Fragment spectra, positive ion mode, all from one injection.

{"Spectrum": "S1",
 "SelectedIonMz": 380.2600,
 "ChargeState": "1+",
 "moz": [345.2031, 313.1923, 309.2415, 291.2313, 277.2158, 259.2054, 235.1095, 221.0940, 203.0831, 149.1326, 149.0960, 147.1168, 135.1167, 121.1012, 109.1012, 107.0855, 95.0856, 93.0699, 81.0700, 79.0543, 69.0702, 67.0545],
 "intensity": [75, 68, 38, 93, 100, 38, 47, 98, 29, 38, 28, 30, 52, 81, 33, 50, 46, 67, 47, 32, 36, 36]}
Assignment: Low-mass fragments fit 149.1326 C11H17+, 147.1168 C11H15+, 135.1167 C10H15+, 121.1012 C9H13+, 109.1012 C8H13+, 107.0855 C8H11+, 95.0856 C7H11+, 93.0699 C7H9+, 81.0700 C6H9+, 79.0543 C6H7+, 69.0702 C5H9+, 67.0545 C5H7+. Observed at 4.2 min.

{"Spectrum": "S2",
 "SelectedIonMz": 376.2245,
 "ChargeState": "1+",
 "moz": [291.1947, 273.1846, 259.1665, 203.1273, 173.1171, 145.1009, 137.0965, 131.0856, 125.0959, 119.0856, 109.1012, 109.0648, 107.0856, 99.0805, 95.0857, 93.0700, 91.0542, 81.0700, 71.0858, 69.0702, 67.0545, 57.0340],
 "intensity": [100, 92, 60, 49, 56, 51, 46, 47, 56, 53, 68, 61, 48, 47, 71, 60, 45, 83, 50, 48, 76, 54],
 "annotation": ["C19H26NNa+•", "C18H25O2+", "C15H24NaO2+", "", "", "C11H13+", "C9H13O+", "C10H11+", "C8H13O+", "C9H11+", "C8H13+", "C7H9O+", "C8H11+", "C6H11O+", "C7H11+", "C7H9+", "C7H7+", "C6H9+", "C5H11+", "C5H9+", "C5H7+", "C3H5O+"]}
Assignment: Best ion formula, uncertain: C23H31NNaO2+. This ion alone may not settle the call. Confidence 0.57. Observed at 4.2 min.

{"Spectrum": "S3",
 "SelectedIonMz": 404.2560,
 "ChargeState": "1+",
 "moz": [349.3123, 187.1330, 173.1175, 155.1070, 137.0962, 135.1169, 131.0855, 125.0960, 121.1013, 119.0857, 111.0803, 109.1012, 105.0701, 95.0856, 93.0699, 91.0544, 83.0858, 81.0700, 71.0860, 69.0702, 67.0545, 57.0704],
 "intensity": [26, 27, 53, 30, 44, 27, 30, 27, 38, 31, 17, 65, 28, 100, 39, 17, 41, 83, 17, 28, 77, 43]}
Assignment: Low-mass fragments fit 155.1070 C9H15O2+, 135.1169 C10H15+, 131.0855 C10H11+, 121.1013 C9H13+, 119.0857 C9H11+, 109.1012 C8H13+, 105.0701 C8H9+, 95.0856 C7H11+, 93.0699 C7H9+, 91.0544 C7H7+, 83.0858 C6H11+, 81.0700 C6H9+, 71.0860 C5H11+, 69.0702 C5H9+, 67.0545 C5H7+, 57.0704 C4H9+. Possible markers: 91.0544 (benzyl or tropylium). Observed at 4.2 min.

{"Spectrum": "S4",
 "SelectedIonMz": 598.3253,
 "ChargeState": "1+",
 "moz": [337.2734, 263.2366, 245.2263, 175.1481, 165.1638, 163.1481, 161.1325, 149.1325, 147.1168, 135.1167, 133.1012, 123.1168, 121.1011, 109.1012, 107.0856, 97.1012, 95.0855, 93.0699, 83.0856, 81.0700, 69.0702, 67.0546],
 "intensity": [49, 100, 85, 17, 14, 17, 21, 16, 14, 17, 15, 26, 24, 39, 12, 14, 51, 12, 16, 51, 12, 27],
 "annotation": ["C21H37O3+", "C18H31O+", "C18H29+", "C13H19+", "C12H21+", "C12H19+", "C12H17+", "C11H17+", "C11H15+", "C10H15+", "C10H13+", "C9H15+", "C9H13+", "C8H13+", "C8H11+", "C7H13+", "C7H11+", "C7H9+", "C6H11+", "C6H9+", "C5H9+", "C5H7+"]}
Assignment: Tentatively the lipid SQMG 18:2 (C27H48O11S, [M+NH4]+). Confidence 0.57. Observed at 4.2 min.

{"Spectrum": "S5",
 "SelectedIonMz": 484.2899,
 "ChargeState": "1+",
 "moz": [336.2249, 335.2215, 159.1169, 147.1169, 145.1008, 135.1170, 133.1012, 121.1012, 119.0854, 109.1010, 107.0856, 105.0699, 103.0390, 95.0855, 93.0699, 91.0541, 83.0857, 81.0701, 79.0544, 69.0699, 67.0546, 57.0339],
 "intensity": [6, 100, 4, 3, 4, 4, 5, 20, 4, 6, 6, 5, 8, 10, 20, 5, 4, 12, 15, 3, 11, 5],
 "annotation": ["", "C20H31O4+", "", "", "", "", "C10H13+", "C9H13+", "C9H11+", "C8H13+", "C8H11+", "C8H9+", "C4H7O3+", "C7H11+", "C7H9+", "C7H7+", "", "C6H9+", "C6H7+", "", "C5H7+", "C3H5O+"]}
Assignment: Likely formula C25H38O8 ([M+NH4]+, ion C25H42NO8+). Confidence 0.77. Observed at 4.2 min.

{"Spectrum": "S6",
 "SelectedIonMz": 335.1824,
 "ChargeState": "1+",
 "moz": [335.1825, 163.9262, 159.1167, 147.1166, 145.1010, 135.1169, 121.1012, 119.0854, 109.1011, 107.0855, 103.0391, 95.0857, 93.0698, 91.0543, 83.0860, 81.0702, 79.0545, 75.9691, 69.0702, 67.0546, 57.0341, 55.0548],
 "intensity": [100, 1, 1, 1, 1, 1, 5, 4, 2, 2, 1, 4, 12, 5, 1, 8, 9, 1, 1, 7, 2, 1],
 "annotation": ["precursor", "", "C12H15+", "C11H15+", "C11H13+", "C10H15+", "C9H13+", "C9H11+", "C8H13+", "C8H11+", "C4H7O3+", "C7H11+", "C7H9+", "C7H7+", "C6H11+", "C6H9+", "C6H7+", "", "C5H9+", "C5H7+", "C3H5O+", "C4H7+"]}
Assignment: Best ion formula, uncertain: C17H28NaO5+. Confidence 0.59. Observed at 4.2 min.

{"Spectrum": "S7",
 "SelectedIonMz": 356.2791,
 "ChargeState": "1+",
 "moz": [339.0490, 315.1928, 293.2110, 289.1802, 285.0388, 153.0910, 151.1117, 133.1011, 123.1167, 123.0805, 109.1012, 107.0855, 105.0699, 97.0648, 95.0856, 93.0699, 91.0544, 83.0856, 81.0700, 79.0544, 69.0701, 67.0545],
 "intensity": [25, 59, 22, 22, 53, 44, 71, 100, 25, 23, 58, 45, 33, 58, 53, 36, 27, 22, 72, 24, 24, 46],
 "annotation": ["", "", "C18H29O3+", "", "", "C9H13O2+", "C10H15O+", "C10H13+", "C9H15+", "C8H11O+", "C8H13+", "C8H11+", "C8H9+", "C6H9O+", "C7H11+", "C7H9+", "C7H7+", "C6H11+", "C6H9+", "C6H7+", "C5H9+", "C5H7+"]}
Assignment: Likely formula C20H34O4 ([M+NH4]+, ion C20H38NO4+). Confidence 0.88. Observed at 4.3 min.

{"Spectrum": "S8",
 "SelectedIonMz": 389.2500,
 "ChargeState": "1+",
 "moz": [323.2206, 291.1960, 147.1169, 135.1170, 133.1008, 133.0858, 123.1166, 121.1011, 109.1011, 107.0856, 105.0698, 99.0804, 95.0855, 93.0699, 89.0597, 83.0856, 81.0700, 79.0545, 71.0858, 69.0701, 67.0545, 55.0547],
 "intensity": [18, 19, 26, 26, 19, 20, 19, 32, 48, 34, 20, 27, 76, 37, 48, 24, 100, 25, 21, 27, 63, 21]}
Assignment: Low-mass fragments fit 147.1169 C11H15+, 135.1170 C10H15+, 133.1008 C10H13+, 123.1166 C9H15+, 121.1011 C9H13+, 109.1011 C8H13+, 107.0856 C8H11+, 105.0698 C8H9+, 95.0855 C7H11+, 93.0699 C7H9+, 89.0597 C4H9O2+, 83.0856 C6H11+, 81.0700 C6H9+, 79.0545 C6H7+, 71.0858 C5H11+, 69.0701 C5H9+, 67.0545 C5H7+, 55.0547 C4H7+. Possible markers: 89.0597 (polyethylene glycol unit). Tentative formulas, best first: C20H37O7+ (100% of fragment height). Observed at 4.3 min.

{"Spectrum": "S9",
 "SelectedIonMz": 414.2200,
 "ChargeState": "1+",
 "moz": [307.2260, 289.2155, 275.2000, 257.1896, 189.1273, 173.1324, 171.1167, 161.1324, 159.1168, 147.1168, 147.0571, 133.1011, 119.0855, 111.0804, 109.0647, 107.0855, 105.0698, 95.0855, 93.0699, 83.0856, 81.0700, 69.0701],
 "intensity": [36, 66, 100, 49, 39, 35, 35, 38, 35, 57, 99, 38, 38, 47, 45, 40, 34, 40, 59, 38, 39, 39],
 "annotation": ["C17H29N3O2+•", "C19H29O2+", "C18H27O2+", "C18H25O+", "C13H17O+", "C13H17+", "C13H15+", "C12H17+", "C12H15+", "C11H15+", "", "C10H13+", "C9H11+", "C7H11O+", "C7H9O+", "C8H11+", "C8H9+", "C7H11+", "C7H9+", "C6H11+", "C6H9+", "C5H9+"]}
Assignment: Best ion formula, uncertain: C23H32N3O2S+. Confidence 0.69. Observed at 4.3 min.

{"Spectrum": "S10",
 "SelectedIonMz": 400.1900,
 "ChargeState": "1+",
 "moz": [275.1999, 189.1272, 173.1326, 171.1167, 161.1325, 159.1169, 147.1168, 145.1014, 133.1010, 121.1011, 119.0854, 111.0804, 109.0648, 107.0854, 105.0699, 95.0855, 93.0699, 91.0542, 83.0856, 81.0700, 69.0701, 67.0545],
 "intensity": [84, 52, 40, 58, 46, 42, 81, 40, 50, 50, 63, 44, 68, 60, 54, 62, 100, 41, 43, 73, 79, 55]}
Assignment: Low-mass fragments fit 173.1326 C13H17+, 171.1167 C13H15+, 161.1325 C12H17+, 159.1169 C12H15+, 147.1168 C11H15+, 145.1014 C11H13+, 133.1010 C10H13+, 121.1011 C9H13+, 119.0854 C9H11+, 107.0854 C8H11+, 105.0699 C8H9+, 95.0855 C7H11+, 93.0699 C7H9+, 91.0542 C7H7+, 83.0856 C6H11+, 81.0700 C6H9+, 69.0701 C5H9+, 67.0545 C5H7+. Possible markers: 91.0542 (benzyl or tropylium). Observed at 4.3 min.

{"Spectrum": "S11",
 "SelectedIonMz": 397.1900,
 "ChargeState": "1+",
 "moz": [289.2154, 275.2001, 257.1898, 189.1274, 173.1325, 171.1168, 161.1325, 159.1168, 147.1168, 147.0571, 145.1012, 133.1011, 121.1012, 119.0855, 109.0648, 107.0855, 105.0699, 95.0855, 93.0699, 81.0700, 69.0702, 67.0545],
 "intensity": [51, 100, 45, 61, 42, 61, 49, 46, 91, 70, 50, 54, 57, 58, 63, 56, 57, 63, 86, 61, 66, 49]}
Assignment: Low-mass fragments fit 173.1325 C13H17+, 171.1168 C13H15+, 161.1325 C12H17+, 159.1168 C12H15+, 147.1168 C11H15+, 145.1012 C11H13+, 133.1011 C10H13+, 121.1012 C9H13+, 119.0855 C9H11+, 107.0855 C8H11+, 105.0699 C8H9+, 95.0855 C7H11+, 93.0699 C7H9+, 81.0700 C6H9+, 69.0702 C5H9+, 67.0545 C5H7+. Tentative formulas, best first: C25H30ClO2+ (100% of fragment height). Observed at 4.3 min.

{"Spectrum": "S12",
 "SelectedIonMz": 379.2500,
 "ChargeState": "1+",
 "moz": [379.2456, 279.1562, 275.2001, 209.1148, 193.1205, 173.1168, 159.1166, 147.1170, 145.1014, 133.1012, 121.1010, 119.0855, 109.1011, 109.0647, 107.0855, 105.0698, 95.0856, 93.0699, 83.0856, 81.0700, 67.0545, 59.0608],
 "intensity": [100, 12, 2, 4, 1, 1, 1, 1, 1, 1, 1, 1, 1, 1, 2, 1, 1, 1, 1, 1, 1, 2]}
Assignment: Ion formula C22H35O5+; adduct and structure open. A better scan would help confirm this. Observed at 4.3 min.

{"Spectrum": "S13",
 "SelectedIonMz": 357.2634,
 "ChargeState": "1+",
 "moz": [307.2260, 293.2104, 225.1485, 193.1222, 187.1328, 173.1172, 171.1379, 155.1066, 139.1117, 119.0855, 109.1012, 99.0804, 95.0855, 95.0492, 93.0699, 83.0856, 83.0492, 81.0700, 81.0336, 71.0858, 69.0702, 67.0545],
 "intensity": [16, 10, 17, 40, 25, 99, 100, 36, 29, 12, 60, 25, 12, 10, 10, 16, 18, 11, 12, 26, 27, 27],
 "annotation": ["C19H31O3+", "C18H29O3+", "C13H21O3+", "C12H17O2+", "C10H19O3+", "C9H17O3+", "C10H19O2+", "C9H15O2+", "C9H15O+", "C9H11+", "C8H13+", "C6H11O+", "C7H11+", "C6H7O+", "C7H9+", "C6H11+", "C5H7O+", "C6H9+", "C5H5O+", "C5H11+", "C5H9+", "C5H7+"]}
Assignment: Best ion formula, uncertain: C20H37O5+. This ion alone may not settle the call. Confidence 0.69. Observed at 4.3 min.

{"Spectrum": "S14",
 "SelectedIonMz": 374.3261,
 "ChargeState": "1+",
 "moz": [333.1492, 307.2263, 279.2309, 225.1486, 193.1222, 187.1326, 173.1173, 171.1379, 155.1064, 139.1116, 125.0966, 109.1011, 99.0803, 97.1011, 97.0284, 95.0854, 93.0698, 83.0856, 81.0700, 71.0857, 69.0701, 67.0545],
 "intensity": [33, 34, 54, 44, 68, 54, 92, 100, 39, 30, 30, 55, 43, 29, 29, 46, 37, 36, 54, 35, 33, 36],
 "annotation": ["", "", "C18H31O2+", "", "C12H17O2+", "C10H19O3+", "C9H17O3+", "C10H19O2+", "C9H15O2+", "C9H15O+", "C8H13O+", "C8H13+", "C6H11O+", "C7H13+", "C5H5O2+", "C7H11+", "C7H9+", "C6H11+", "C6H9+", "C5H11+", "C5H9+", "C5H7+"]}
Assignment: Likely formula C21H40O4 ([M+NH4]+, ion C21H44NO4+). A better scan would help confirm this. Confidence 0.87. Observed at 4.4 min.

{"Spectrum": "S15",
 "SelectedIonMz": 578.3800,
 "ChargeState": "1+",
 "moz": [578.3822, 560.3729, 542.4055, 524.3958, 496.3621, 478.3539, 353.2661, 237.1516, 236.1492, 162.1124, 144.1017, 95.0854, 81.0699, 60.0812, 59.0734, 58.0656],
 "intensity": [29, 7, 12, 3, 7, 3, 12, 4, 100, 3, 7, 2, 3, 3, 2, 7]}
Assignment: Precursor loses HCl to 542.4055. Low-mass fragments fit 58.0656 C3H8N+. Tentative formulas, best first: C31H52N3O7+ (88% of fragment height). Observed at 4.4 min.

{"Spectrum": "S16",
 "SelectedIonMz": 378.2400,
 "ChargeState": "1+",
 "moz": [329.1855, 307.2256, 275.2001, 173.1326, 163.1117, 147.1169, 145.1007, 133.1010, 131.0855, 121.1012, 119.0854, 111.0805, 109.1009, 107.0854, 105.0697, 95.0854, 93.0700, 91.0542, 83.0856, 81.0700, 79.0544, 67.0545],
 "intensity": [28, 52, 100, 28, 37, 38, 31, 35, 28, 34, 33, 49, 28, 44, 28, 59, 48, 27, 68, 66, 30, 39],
 "annotation": ["C19H30KO2+", "C19H31O3+", "C18H27O2+", "C13H17+", "C11H15O+", "C11H15+", "C11H13+", "C10H13+", "C10H11+", "C9H13+", "C9H11+", "C7H11O+", "C8H13+", "C8H11+", "C8H9+", "C7H11+", "C7H9+", "C7H7+", "C6H11+", "C6H9+", "C6H7+", "C5H7+"]}
Assignment: Best ion formula, uncertain: C20H37KNO3+. This ion alone may not settle the call. Confidence 0.71. Observed at 4.4 min.

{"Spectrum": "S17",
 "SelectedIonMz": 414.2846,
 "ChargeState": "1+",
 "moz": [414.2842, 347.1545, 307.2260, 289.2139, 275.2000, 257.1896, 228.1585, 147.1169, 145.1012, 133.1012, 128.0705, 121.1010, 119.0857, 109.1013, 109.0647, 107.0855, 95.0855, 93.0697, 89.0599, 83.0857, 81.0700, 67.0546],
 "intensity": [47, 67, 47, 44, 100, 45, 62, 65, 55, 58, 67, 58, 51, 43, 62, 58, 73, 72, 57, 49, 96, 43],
 "annotation": ["precursor", "", "C19H31O3+", "", "", "", "C12H22NO3+", "C11H15+", "C11H13+", "C10H13+", "C6H10NO2+", "C9H13+", "C9H11+", "C8H13+", "C7H9O+", "C8H11+", "C7H11+", "C7H9+", "", "C6H11+", "C6H9+", "C5H7+"]}
Assignment: Ion formula C22H40NO6+; adduct and structure open. A better scan would help confirm this. Confidence 0.91. Observed at 4.4 min.

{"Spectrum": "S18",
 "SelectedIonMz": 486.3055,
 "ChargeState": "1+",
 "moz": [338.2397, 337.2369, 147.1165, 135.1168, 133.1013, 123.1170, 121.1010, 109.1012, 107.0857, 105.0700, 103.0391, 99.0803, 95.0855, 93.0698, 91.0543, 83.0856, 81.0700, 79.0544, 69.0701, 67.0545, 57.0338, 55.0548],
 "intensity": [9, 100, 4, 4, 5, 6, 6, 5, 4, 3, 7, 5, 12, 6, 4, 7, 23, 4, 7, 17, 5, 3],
 "annotation": ["", "C20H33O4+", "", "C10H15+", "C10H13+", "C9H15+", "C9H13+", "C8H13+", "C8H11+", "", "C4H7O3+", "C6H11O+", "C7H11+", "C7H9+", "C7H7+", "C6H11+", "C6H9+", "", "C5H9+", "C5H7+", "C3H5O+", ""]}
Assignment: Best ion formula, uncertain: C25H44NO8+. Confidence 0.56. Observed at 4.5 min.

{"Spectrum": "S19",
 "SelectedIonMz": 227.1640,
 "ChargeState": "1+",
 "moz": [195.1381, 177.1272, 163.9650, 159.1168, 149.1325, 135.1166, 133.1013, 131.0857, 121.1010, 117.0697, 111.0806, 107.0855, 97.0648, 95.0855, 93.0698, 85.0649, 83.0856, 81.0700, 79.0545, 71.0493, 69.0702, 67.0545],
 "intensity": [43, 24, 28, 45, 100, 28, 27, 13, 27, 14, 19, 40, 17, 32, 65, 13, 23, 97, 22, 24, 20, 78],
 "annotation": ["C12H19O2+", "C12H17O+", "", "C12H15+", "C11H17+", "C10H15+", "C10H13+", "C10H11+", "C9H13+", "C9H9+", "C7H11O+", "C8H11+", "C6H9O+", "C7H11+", "C7H9+", "C5H9O+", "C6H11+", "C6H9+", "C6H7+", "C4H7O+", "C5H9+", "C5H7+"]}
Assignment: Likely formula C13H22O3 ([M+H]+, ion C13H23O3+). Confidence 0.77. Observed at 4.5 min.

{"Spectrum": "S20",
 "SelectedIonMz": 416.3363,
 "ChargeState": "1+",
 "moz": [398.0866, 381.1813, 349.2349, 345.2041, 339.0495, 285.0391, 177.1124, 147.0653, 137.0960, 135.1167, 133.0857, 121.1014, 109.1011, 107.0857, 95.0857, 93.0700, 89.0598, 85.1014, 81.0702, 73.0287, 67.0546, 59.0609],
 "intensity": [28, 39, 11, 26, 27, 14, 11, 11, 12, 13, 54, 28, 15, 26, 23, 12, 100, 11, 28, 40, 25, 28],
 "annotation": ["", "", "", "", "", "", "", "C6H11O4+", "C9H13O+", "C10H15+", "", "C9H13+", "C8H13+", "C8H11+", "C7H11+", "C7H9+", "", "C6H13+", "C6H9+", "C3H5O2+", "C5H7+", ""]}
Assignment: Likely formula C23H42O5 ([M+NH4]+, ion C23H46NO5+). Confidence 0.83. Observed at 4.5 min.

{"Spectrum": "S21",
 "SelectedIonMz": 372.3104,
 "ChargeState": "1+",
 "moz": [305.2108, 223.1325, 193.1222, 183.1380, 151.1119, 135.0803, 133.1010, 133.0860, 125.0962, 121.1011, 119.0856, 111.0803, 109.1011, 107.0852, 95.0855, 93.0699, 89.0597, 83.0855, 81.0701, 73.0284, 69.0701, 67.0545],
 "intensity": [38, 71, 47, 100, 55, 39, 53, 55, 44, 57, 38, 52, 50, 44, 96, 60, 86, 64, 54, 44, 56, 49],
 "annotation": ["", "", "C12H17O2+", "C11H19O2+", "C10H15O+", "C9H11O+", "C10H13+", "", "C8H13O+", "C9H13+", "C9H11+", "C7H11O+", "C8H13+", "C8H11+", "C7H11+", "C7H9+", "", "C6H11+", "C6H9+", "C3H5O2+", "C5H9+", "C5H7+"]}
Assignment: Best ion formula, uncertain: C21H42NO4+. Confidence 0.69. Observed at 4.5 min.

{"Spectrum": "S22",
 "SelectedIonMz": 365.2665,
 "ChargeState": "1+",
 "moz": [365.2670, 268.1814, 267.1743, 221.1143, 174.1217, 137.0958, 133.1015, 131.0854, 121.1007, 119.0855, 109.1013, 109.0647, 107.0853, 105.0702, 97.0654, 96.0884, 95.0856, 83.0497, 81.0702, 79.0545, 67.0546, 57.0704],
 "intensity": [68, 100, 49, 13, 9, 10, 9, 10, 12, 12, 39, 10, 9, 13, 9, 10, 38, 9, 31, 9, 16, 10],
 "annotation": ["precursor", "C19H24O+•", "C19H23O+", "", "", "C9H13O+", "C10H13+", "C10H11+", "C9H13+", "C9H11+", "C8H13+", "C7H9O+", "C8H11+", "C8H9+", "C6H9O+", "", "C7H11+", "C5H7O+", "C6H9+", "C6H7+", "C5H7+", "C4H9+"]}
Assignment: Best ion formula, uncertain: C22H37O4+. Confidence 0.87. Observed at 4.6 min.

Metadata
Source given for the study: environmental samples
Instrument: Q Exactive
Preparation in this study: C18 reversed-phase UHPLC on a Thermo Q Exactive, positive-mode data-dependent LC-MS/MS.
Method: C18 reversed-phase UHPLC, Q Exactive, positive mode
Dataset: EMP 500 Metabolomics
